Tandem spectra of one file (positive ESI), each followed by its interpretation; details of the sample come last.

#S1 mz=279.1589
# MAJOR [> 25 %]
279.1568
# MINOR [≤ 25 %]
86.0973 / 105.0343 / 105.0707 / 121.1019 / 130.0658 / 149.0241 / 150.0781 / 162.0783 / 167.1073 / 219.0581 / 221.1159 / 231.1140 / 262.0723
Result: Low-mass fragments fit 162.0783 C7H8N5+, 150.0781 C6H8N5+, 130.0658 C9H8N+, 121.1019 C9H13+, 105.0707 C8H9+, 86.0973 C5H12N+. Formula: undetermined. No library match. Observed at 217 s.

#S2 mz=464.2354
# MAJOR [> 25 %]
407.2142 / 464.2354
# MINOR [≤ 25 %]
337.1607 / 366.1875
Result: Formula candidates: C30H30N3O2+ (96% of fragment height). If right, neutral C30H29N3O2, [M+H]+. Assuming C30H30N3O2+: fragment formulas: 407.2142 C28H27N2O+, 366.1875 C26H24NO+, 337.1607 C25H21O+. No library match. Observed at 218 s.

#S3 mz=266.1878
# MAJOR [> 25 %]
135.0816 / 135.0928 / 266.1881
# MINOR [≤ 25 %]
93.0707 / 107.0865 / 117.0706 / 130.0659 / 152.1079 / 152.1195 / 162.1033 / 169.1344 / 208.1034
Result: Formula candidates: C14H24N3O2+ (94% of fragment height). If right, neutral C14H23N3O2, [M+H]+. Assuming C14H24N3O2+: fragments: 169.1344 C9H17N2O+, 162.1033 C9H12N3+, 152.1195 C8H14N3+, 152.1079 C9H14NO+, 135.0928 C8H11N2+, 135.0816 C9H11O+, 130.0659 C9H8N+, 117.0706 C9H9+, 107.0865 C8H11+, 93.0707 C7H9+. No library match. Observed at 219 s.

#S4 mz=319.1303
# MAJOR [> 25 %]
194.0820 [C10H12NO3+] / 319.1297 [C16H19N2O5+ (precursor)]
# MINOR [≤ 25 %]
98.0609 [C5H8NO+] / 121.0655 [C8H9O+] / 154.0743 [C7H10N2O2+•] / 163.0733 / 165.0554 [C9H9O3+] / 181.0840 / 215.1187 [C13H15N2O+] / 225.1103 / 246.1134 [C14H16NO3+ (loss of C2H3NO2)] / 275.1398 [C15H19N2O3+ (loss of CO2)] / 291.1351 [C15H19N2O4+ (loss of CO)]
Result: Likely formula C16H18N2O5 ([M+H]+, ion C16H19N2O5+). This scan alone may not settle the call. Observed at 219 s.
Chance of each structure for C16H18N2O5 [M+H]+: C=CC1=C(C)C(=O)NC1(O)C=C1NC(=O)C(CCC(=O)O)=C1C 0.13 | C=CC1=C(C)C(=O)NC1=CC1(O)NC(=O)C(CCC(=O)O)=C1C 0.06 | C=CC1=C(C)C(O)(C=C2NC(=O)C(CCC(=O)O)=C2C)NC1=O 0.04 | other 0.77

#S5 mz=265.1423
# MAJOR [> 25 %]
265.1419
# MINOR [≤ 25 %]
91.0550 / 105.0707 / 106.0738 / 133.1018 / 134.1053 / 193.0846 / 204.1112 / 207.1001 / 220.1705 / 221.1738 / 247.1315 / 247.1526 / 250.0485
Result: Precursor loses H2O to 247.1315. Low-mass fragments fit 133.1018 C10H13+, 105.0707 C8H9+, 91.0550 C7H7+. Possible markers: 91.0550 (benzyl or tropylium). Formula: undetermined. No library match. Observed at 220 s.

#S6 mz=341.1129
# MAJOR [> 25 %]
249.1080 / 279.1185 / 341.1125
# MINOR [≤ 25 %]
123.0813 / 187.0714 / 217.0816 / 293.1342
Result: Best ion formula, uncertain: C16H18N2NaO5+. This ion alone may not settle the call. Observed at 220 s.

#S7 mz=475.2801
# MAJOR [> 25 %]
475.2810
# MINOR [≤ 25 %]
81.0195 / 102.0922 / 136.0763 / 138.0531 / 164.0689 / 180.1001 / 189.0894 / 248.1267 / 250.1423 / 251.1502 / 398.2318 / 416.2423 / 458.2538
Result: Precursor loses NH3 to 458.2538. Formula candidates: C24H40N2NaO6+ (96% of fragment height). If right, neutral C24H40N2O6, [M+Na]+. Assuming C24H40N2NaO6+: peaks explained: 458.2538 C24H37NNaO6+, 416.2423 C22H35NNaO5+, 398.2318 C22H33NNaO4+, 251.1502 C11H23O6+, 250.1423 C12H21NNaO3+, 248.1267 C12H19NNaO3+, 189.0894 C10H14NaO2+, 180.1001 C8H15NNaO2+, 164.0689 C7H11NNaO2+, 138.0531 C5H9NNaO2+, 136.0763 C8H10NO+, 102.0922 C5H12NO+, 81.0195 CH5O4+. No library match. Observed at 220 s.

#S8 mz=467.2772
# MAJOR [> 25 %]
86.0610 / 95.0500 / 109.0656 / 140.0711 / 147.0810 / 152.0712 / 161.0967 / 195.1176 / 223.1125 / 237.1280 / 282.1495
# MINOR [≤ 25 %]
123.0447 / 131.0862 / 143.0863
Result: Low-mass fragments fit 152.0712 C8H10NO2+, 143.0863 C11H11+, 140.0711 C7H10NO2+, 131.0862 C10H11+, 123.0447 C7H7O2+, 109.0656 C7H9O+, 95.0500 C6H7O+, 86.0610 C4H8NO+. Formula candidates: C24H39N2O7+ (91% of fragment height). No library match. Observed at 222 s.

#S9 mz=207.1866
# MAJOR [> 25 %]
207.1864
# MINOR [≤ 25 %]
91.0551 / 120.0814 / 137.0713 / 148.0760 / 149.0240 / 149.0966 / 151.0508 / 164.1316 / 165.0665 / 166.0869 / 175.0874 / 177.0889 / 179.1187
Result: Best ion formula, uncertain: C13H23N2+. Observed at 223 s.

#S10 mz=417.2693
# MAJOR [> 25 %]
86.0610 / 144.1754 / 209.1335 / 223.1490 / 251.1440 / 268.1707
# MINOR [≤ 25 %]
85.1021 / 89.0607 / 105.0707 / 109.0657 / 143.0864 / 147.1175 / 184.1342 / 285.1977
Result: Low-mass fragments fit 147.1175 C11H15+, 144.1754 C9H22N+, 143.0864 C11H11+, 109.0657 C7H9O+, 105.0707 C8H9+, 89.0607 C4H9O2+, 86.0610 C4H8NO+, 85.1021 C6H13+. Possible markers: 89.0607 (polyethylene glycol unit). Formula: undetermined. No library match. Observed at 224 s.

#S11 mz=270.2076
# MAJOR [> 25 %]
156.1389 [C9H18NO+] / 252.1141 / 270.2071 [C15H28NO3+ (precursor)]
# MINOR [≤ 25 %]
81.0708 [C6H9+] / 93.0707 [C7H9+] / 121.1019 [C9H13+] / 132.1026 [C6H14NO2+] / 138.1283 [C9H16N+] / 139.1123 [C9H15O+] / 140.1075 [C8H14NO+] / 143.0457 / 144.0450 / 222.1034 / 252.1968 [C15H26NO2+ (loss of H2O)]
Result: Likely formula C15H27NO3 ([M+H]+, ion C15H28NO3+). Observed at 225 s.

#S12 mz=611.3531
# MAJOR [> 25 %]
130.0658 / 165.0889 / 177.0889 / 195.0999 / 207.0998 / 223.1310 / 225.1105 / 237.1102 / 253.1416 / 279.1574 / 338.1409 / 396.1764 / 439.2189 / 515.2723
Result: Low-mass fragments fit 130.0658 C9H8N+. Possible markers: 130.0658 (indole methylene). Formula: undetermined. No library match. Observed at 226 s.

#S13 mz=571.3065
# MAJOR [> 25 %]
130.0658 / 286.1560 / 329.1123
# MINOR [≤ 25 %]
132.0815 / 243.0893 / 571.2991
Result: Low-mass fragments fit 132.0815 C9H10N+, 130.0658 C9H8N+. Possible markers: 130.0658 (indole methylene). Formula: undetermined. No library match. Observed at 226 s.

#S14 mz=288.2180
# MAJOR [> 25 %]
120.0813 [C8H10N+] / 174.1282 [C12H16N+] / 219.1497 / 247.1447
# MINOR [≤ 25 %]
85.0656 [C5H9O+] / 119.0861 [C9H11+] / 143.0859 [C11H11+] / 157.1016 [C12H13+] / 159.1172 [C12H15+] / 177.1279 [C12H17O+] / 199.1486 [C15H19+ (loss of H11NO4)] / 202.1232 / 217.1593 [C15H21O+ (loss of H9NO3)]
Result: Best ion formula, uncertain: C15H30NO4+. Observed at 229 s.

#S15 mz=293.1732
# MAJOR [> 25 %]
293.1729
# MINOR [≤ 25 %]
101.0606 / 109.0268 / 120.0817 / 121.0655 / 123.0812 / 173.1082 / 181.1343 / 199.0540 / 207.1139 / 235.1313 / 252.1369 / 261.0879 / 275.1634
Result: Formula candidates: C13H21N6O2+ (90% of fragment height). Assuming C13H21N6O2+: fragments: 275.1634 C13H19N6O+, 235.1313 C10H15N6O+, 207.1139 C11H15N2O2+, 181.1343 C10H17N2O+, 173.1082 C11H13N2+, 123.0812 C8H11O+, 121.0655 C8H9O+, 120.0817 C8H10N+, 101.0606 C5H9O2+. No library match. Observed at 229 s.

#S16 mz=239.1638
# MAJOR [> 25 %]
121.1018 [C9H13+] / 123.0810 [C8H11O+]
# MINOR [≤ 25 %]
101.0604 [C5H9O2+] / 139.1122 [C9H15O+] / 163.0732 / 163.1122 [C11H15O+ (loss of C3H8O2)] / 181.1229 [C11H17O2+ (loss of C3H6O)]
Result: Likely formula C14H22O3 ([M+H]+, ion C14H23O3+). Observed at 231 s.

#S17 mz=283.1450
# MAJOR [> 25 %]
120.0816 [C8H10N+] / 177.0892 / 283.1449 [C17H19N2O2+ (precursor)]
# MINOR [≤ 25 %]
91.0552 [C7H7+] / 93.0708 [C7H9+] / 97.0656 [C6H9O+] / 99.0449 [C5H7O2+] / 111.0812 [C7H11O+] / 123.0812 [C8H11O+] / 131.0499 [C9H7O+] / 166.0870 [C9H12NO2+] / 237.1395 [C16H17N2+ (loss of CH2O2)] / 242.0791 / 265.1920
Result: Likely formula C17H18N2O2 ([M+H]+, ion C17H19N2O2+). Observed at 231 s.
Chance of each structure for C17H18N2O2 [M+H]+: N=C(Cc1ccccc1)NC(Cc1ccccc1)C(=O)O (in silico) 0.07 | 2-amino-3-phenyl-N-(2-phenylacetyl)propanamide, NC(Cc1ccccc1)C(=O)NC(=O)Cc1ccccc1 0.04 | other 0.89

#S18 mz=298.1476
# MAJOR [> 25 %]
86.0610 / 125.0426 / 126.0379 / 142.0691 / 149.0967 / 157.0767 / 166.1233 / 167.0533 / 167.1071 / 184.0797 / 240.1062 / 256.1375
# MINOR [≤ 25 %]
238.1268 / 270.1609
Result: Precursor loses C2H2O to 256.1375, C2H4O2 to 238.1268. Formula candidates: C15H24NO3S+ (87% of fragment height). If right, neutral C15H23NO3S, [M+H]+. Assuming C15H24NO3S+: peaks explained: 256.1375 C13H22NO2S+, 240.1062 C12H18NO2S+, 238.1268 C13H20NOS+, 184.0797 C9H14NOS+, 167.1071 C10H15O2+, 167.0533 C9H11OS+, 166.1233 C10H16NO+, 149.0967 C10H13O+, 142.0691 C7H12NS+, 126.0379 C6H8NS+, 125.0426 C7H9S+, 86.0610 C4H8NO+. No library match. Observed at 235 s.

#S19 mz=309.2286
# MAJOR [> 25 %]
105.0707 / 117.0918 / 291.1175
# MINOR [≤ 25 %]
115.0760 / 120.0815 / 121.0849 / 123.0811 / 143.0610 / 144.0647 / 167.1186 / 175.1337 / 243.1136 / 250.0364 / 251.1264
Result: Low-mass fragments fit 167.1186 C9H15N2O+, 120.0815 C8H10N+, 117.0918 C6H13O2+, 105.0707 C8H9+. Possible markers: 120.0815 (phenylalanine immonium). Formula: undetermined. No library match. Observed at 236 s.

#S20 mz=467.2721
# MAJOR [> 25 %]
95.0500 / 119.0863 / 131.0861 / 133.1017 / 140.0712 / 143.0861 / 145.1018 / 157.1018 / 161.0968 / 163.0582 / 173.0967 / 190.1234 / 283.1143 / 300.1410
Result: Low-mass fragments fit 157.1018 C12H13+, 145.1018 C11H13+, 143.0861 C11H11+, 140.0712 C7H10NO2+, 133.1017 C10H13+, 131.0861 C10H11+, 119.0863 C9H11+, 95.0500 C6H7O+. Formula: undetermined. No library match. Observed at 236 s.

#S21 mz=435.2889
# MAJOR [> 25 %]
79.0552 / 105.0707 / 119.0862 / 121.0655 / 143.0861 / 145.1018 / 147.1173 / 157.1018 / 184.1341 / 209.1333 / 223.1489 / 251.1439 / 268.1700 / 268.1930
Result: Low-mass fragments fit 157.1018 C12H13+, 147.1173 C11H15+, 145.1018 C11H13+, 143.0861 C11H11+, 121.0655 C8H9O+, 119.0862 C9H11+, 105.0707 C8H9+, 79.0552 C6H7+. Formula: undetermined. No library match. Observed at 239 s.

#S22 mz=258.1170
# MAJOR [> 25 %]
81.0344 [C5H5O+] / 99.0271 [C5H7S+] / 110.0608 [C6H8NO+] / 127.0219 [C6H7OS+]
# MINOR [≤ 25 %]
82.0660 [C5H8N+] / 97.0115 [C5H5S+] / 109.0115 [C6H5S+] / 126.0379 [C6H8NS+] / 132.1026 [C6H14NO2+] / 144.0483 [C6H10NOS+] / 223.1337 / 224.1290 [C12H18NO3+ (loss of H2S)] / 240.1046 / 258.1149 [C12H20NO3S+ (precursor)]
Result: Likely formula C12H19NO3S ([M+H]+, ion C12H20NO3S+). Observed at 239 s.

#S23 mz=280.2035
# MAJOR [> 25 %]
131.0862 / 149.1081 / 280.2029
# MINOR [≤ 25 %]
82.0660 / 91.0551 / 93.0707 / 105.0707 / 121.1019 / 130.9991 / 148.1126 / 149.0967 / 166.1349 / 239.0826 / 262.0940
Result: Low-mass fragments fit 149.1081 C9H13N2+, 149.0967 C10H13O+, 148.1126 C10H14N+, 131.0862 C10H11+, 121.1019 C9H13+, 105.0707 C8H9+, 93.0707 C7H9+, 91.0551 C7H7+, 82.0660 C5H8N+. Formula candidates: C15H26N3O2+ (83% of fragment height). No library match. Observed at 241 s.

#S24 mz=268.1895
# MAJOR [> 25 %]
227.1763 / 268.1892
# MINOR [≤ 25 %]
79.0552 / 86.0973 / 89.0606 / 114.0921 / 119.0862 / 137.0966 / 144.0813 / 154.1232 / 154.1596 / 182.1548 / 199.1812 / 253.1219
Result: Low-mass fragments fit 154.1596 C10H20N+, 154.1232 C9H16NO+, 137.0966 C9H13O+, 119.0862 C9H11+, 114.0921 C6H12NO+, 89.0606 C4H9O2+, 86.0973 C5H12N+. Possible markers: 86.0973 (leucine or isoleucine immonium). Formula: undetermined. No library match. Observed at 241 s.

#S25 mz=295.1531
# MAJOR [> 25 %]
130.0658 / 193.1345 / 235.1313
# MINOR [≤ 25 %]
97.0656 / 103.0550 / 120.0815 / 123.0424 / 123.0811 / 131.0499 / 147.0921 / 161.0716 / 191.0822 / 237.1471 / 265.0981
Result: Precursor loses C2H4O2 to 235.1313. Low-mass fragments fit 147.0921 C9H11N2+, 130.0658 C9H8N+, 123.0811 C8H11O+, 120.0815 C8H10N+, 97.0656 C6H9O+. Possible markers: 130.0658 (indole methylene). Formula: undetermined. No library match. Observed at 242 s.

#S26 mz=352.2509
# MAJOR [> 25 %]
86.0610 [C4H8NO+] / 220.1703 [C14H22NO+] / 329.1396
# MINOR [≤ 25 %]
84.9606 / 145.1018 [C11H13+] / 163.1125 [C11H15O+] / 203.0899 / 203.1435 [C14H19O+] / 220.1162 / 221.1000 / 301.1446 / 319.1551 / 334.2396 [C20H32NO3+ (loss of H2O)] / 347.1502
Result: Best ion formula, uncertain: C20H34NO4+. Observed at 243 s.

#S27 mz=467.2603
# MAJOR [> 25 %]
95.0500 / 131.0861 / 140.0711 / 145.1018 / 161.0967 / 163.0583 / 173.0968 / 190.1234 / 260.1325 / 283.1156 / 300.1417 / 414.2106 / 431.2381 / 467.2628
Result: Precursor loses 2 H2O to 431.2381. Low-mass fragments fit 145.1018 C11H13+, 140.0711 C7H10NO2+, 131.0861 C10H11+, 95.0500 C6H7O+. Formula: undetermined. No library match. Observed at 243 s.

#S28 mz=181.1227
# MAJOR [> 25 %]
107.0862 [C8H11+ (loss of C3H6O2)] / 121.1018 [C9H13+ (loss of C2H4O2)] / 123.0810 [C8H11O+ (loss of C3H6O)] / 135.1173 [C10H15+ (loss of CH2O2)] / 152.0949 / 163.1123 [C11H15O+ (loss of H2O)]
# MINOR [≤ 25 %]
93.0706 [C7H9+ (loss of C4H8O2)] / 95.0863 [C7H11+ (loss of C4H6O2)] / 111.0560 / 111.0923 / 122.0844 / 125.0715 / 139.0867 / 166.1106
Result: Likely formula C11H16O2 ([M+H]+, ion C11H17O2+). Observed at 246 s.

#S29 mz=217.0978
# MAJOR [> 25 %]
202.0744 [C11H10N2O2+•] / 217.0979 [C12H13N2O2+ (precursor)]
# MINOR [≤ 25 %]
100.0401 [C4H6NO2+] / 118.0658 [C8H8N+ (loss of C4H5NO2)] / 130.0657 [C9H8N+ (loss of C3H5NO2)] / 136.1207 / 157.0767 [C10H9N2+ (loss of C2H4O2)] / 158.0607 [C10H8NO+ (loss of C2H5NO)] / 159.1174 / 164.1159 / 174.0794 / 175.0873 [C10H11N2O+ (loss of C2H2O)] / 182.1264 / 185.0715 [C11H9N2O+ (loss of CH4O)]
Result: Likely formula C12H12N2O2 ([M+H]+, ion C12H13N2O2+). Observed at 246 s.

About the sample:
Organisms in the study include: Epicoccum, Bacillus
Mass spectrometer: Q Exactive
Preparation in this study: Crude extracts of 1 L cultures grown for 1 week; analysed on a Q Exactive mass spectrometer.
Sample: time: 1 week; material: crude extract of culture
Title: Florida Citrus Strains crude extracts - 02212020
